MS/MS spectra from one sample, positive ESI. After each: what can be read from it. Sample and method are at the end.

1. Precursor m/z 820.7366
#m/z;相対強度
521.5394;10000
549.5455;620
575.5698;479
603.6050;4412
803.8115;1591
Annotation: The ion is C51H98NO6+. A better scan would help confirm this. Elutes at 27.2 min.

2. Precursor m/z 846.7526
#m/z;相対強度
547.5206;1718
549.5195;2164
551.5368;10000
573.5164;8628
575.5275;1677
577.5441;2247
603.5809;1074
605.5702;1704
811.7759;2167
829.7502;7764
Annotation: Best ion formula, uncertain: C53H100NO6+. Elutes at 27.5 min.

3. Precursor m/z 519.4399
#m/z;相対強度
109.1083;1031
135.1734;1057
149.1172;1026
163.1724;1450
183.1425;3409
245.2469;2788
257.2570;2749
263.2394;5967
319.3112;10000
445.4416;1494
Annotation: The ion is C33H59O4+. A better scan would help confirm this. Elutes at 26.3 min.

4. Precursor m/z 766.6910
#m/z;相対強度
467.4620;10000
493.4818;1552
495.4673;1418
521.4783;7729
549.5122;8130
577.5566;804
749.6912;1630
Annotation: Best ion formula, uncertain: C47H92NO6+. Elutes at 26.6 min.
Assigned peaks: 577.5566 = C38H73O3+

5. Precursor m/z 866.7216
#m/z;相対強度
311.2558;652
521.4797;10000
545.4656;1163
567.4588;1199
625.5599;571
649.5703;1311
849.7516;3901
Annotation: Best ion formula, uncertain: C55H96NO6+. Elutes at 26.3 min.

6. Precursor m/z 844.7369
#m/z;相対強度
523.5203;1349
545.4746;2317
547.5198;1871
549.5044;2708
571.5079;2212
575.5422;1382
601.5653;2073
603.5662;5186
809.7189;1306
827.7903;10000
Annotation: Best ion formula, uncertain: C53H98NO6+. Elutes at 27.0 min.

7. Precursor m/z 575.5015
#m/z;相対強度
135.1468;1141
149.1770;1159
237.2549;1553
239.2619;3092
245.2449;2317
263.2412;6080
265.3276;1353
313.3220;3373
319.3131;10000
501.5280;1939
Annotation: The ion is C37H67O4+. A better scan would help confirm this. Elutes at 27.3 min.

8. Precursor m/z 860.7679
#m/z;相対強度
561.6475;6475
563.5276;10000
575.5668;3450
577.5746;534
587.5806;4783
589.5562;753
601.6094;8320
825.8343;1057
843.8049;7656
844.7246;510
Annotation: Best ion formula, uncertain: C54H102NO6+. Elutes at 27.5 min.

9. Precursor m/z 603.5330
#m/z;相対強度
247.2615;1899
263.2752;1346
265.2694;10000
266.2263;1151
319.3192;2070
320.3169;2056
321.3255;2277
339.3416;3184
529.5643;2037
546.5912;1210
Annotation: The ion is C39H71O4+. A better scan would help confirm this. Elutes at 27.2 min.

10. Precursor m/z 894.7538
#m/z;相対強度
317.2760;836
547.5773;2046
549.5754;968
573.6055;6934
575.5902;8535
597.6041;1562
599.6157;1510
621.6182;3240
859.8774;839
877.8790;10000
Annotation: Best ion formula, uncertain: C57H100NO6+. Elutes at 26.8 min.

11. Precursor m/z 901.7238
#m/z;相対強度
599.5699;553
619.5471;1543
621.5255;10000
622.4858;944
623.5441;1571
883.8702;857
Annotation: Best ion formula, uncertain: C57H98NaO6+. Elutes at 26.9 min.
Assigned peaks: 621.5255 = C42H69O3+

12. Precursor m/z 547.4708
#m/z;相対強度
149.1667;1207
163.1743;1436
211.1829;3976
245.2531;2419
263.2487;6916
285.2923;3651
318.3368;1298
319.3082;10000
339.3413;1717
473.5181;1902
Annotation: The ion is C35H63O4+. A better scan would help confirm this. Elutes at 26.8 min.

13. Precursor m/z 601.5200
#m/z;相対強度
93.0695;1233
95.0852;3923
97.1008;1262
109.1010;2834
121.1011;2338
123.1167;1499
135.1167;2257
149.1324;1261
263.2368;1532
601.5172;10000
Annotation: Likely formula C39H70O5 ([M+H-H2O]+, ion C39H69O4+). Elutes at 27.5 min.
Assigned peaks: 93.0695 = C7H9+; 95.0852 = C7H11+; 97.1008 = C7H13+; 109.1010 = C8H13+; 121.1011 = C9H13+; 123.1167 = C9H15+; 135.1167 = C10H15+; 149.1324 = C11H17+; 263.2368 = C18H31O+; 601.5172 = C39H69O4+ precursor

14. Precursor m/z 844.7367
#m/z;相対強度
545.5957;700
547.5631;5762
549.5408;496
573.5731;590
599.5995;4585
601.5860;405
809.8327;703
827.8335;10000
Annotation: Best ion formula, uncertain: C53H98NO6+. Elutes at 26.8 min.

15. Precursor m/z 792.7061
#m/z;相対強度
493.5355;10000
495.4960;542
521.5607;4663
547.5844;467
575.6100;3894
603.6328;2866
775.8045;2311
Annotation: Best ion formula, uncertain: C49H94NO6+. Elutes at 26.6 min.
Assigned peaks: 493.5355 = C34H69O+; 575.6100 = C40H79O+

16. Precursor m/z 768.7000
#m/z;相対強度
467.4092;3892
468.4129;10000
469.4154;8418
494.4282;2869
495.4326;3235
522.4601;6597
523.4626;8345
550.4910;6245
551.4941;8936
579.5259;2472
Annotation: Best ion formula, uncertain: C47H92NO6+. The selected precursor is its M+2 isotope peak. Elutes at 26.6 min.

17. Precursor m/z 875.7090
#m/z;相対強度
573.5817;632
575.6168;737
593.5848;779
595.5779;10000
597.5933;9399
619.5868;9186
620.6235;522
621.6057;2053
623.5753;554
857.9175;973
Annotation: Likely formula C55H96O6 ([M+Na]+, ion C55H96NaO6+). Class: Glycerolipids. A better scan would help confirm this. Elutes at 26.9 min.
Assigned peaks: 593.5848 = C39H77O3+; 595.5779 = C40H76NaO+; 597.5933 = C40H78NaO+

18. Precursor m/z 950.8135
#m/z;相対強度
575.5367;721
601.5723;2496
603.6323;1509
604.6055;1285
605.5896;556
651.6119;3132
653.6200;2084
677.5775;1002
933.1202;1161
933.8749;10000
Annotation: Best ion formula, uncertain: C61H108NO6+. A better scan would help confirm this. Elutes at 27.6 min.

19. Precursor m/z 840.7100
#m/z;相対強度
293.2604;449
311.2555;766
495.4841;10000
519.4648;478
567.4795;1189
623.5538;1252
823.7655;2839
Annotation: Best ion formula, uncertain: C53H94NO6+. A better scan would help confirm this. Elutes at 26.3 min.

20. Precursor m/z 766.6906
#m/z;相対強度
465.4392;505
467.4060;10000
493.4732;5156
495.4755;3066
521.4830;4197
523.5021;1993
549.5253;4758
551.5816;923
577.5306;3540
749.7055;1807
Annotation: The ion is C47H92NO6+. Elutes at 26.8 min.

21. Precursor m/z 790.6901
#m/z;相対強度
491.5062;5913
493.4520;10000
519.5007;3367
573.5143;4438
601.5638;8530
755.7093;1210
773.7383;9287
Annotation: The ion is C49H92NO6+. A better scan would help confirm this. Elutes at 26.1 min.

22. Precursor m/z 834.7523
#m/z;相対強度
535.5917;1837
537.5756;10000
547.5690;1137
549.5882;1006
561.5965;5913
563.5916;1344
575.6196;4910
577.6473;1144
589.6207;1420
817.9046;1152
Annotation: The ion is C52H100NO6+. A better scan would help confirm this. Elutes at 27.6 min.

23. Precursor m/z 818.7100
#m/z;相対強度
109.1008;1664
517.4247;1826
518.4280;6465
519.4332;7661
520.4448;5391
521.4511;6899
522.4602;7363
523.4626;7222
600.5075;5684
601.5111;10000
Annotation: Fragments with one fitting formula: 109.1008 C8H13+. No formula scored well. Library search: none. Elutes at 26.4 min.

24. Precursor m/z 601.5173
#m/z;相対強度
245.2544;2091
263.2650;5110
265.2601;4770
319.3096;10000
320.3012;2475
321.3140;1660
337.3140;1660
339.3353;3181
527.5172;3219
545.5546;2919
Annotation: Best ion formula, uncertain: C39H69O4+. A better scan would help confirm this. Elutes at 27.3 min.

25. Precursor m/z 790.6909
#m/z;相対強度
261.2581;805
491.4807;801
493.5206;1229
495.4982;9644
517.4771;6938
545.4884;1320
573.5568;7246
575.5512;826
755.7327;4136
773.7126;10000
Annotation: Best ion formula, uncertain: C49H92NO6+. A better scan would help confirm this. Some main peaks are unassigned, so the spectrum may be mixed. Elutes at 26.3 min.

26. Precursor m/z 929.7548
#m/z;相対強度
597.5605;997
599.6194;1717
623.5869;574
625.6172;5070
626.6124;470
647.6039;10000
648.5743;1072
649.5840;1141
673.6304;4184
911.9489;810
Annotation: The ion is C59H102NaO6+. A better scan would help confirm this. Elutes at 27.6 min.

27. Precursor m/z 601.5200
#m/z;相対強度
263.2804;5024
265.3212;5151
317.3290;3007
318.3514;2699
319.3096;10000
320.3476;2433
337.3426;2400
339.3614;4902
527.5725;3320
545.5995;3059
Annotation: Best ion formula, uncertain: C39H69O4+. A better scan would help confirm this. Elutes at 27.5 min.

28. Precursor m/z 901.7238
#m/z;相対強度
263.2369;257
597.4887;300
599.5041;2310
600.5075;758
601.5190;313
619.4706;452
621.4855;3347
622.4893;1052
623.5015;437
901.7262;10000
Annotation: Best ion formula, uncertain: C57H98NaO6+. Elutes at 26.9 min.
Assigned peaks: 263.2369 = C18H31O+; 597.4887 = C39H65O4+; 599.5041 = C39H67O4+; 601.5190 = C39H69O4+; 901.7262 = C57H98NaO6+ precursor

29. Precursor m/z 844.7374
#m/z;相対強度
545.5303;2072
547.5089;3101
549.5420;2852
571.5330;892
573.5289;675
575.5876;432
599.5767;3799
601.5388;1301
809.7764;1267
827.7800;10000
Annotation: Best ion formula, uncertain: C53H98NO6+. Elutes at 26.9 min.

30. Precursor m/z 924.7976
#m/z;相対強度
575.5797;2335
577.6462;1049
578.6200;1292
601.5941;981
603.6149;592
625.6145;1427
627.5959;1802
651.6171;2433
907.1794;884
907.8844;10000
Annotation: The ion is C59H106NO6+. A better scan would help confirm this. Elutes at 27.5 min.

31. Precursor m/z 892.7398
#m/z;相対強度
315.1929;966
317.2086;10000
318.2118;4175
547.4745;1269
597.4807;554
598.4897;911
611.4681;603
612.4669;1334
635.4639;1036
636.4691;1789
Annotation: Best ion formula, uncertain: C57H98NO6+. A better scan would help confirm this. Elutes at 26.4 min.

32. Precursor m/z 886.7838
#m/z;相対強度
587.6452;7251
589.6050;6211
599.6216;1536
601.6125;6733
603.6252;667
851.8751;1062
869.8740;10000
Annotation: Best ion formula, uncertain: C56H104NO6+. A better scan would help confirm this. Elutes at 27.5 min.

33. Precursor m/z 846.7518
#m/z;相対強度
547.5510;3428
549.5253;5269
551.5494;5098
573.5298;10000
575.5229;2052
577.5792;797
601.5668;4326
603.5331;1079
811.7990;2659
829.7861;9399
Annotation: The ion is C53H100NO6+. A better scan would help confirm this. Elutes at 27.4 min.

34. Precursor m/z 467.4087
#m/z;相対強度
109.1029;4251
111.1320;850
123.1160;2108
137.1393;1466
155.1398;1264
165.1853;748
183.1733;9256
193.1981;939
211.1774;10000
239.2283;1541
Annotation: Best ion formula, uncertain: C29H55O4+. Elutes at 26.6 min.

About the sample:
Organism or sample type: Homo sapiens
Instrument: LTQ Velos ETD
Preparation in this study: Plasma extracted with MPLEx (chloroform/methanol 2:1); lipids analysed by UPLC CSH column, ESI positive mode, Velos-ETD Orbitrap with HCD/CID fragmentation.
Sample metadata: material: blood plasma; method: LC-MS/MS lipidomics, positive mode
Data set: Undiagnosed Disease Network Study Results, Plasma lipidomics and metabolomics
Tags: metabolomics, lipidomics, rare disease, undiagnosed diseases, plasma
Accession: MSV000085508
